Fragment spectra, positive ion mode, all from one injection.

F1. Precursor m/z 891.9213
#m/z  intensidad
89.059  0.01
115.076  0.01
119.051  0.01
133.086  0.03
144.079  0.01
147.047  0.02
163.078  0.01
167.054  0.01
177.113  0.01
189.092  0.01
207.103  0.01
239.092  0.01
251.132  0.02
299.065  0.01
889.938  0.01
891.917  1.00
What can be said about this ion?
Small ions: 144.079 C10H10N+, 133.086 C6H13O3+, 89.059 C4H9O2+. tR 9.8 min.

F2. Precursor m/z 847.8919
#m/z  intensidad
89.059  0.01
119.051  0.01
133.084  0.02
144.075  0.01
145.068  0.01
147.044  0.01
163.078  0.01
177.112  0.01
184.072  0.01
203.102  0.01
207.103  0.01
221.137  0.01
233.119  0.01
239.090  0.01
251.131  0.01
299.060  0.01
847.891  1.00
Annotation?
Small ions: 144.075 C5H10N3O2+, 89.059 C4H9O2+. tR 9.8 min.

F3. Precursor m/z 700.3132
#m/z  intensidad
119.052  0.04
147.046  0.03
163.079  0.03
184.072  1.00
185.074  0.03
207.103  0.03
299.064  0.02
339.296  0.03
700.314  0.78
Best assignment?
No annotation. tR 9.5 min.

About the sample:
Organism or sample type: Homo sapiens
Mass spectrometer: maXis
Study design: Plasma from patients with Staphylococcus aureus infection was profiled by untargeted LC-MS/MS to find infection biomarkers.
Sample metadata: material: plasma
Dataset: S aureus infection biomarkers
Tags: GNPS, Metabolomics, plasma, human
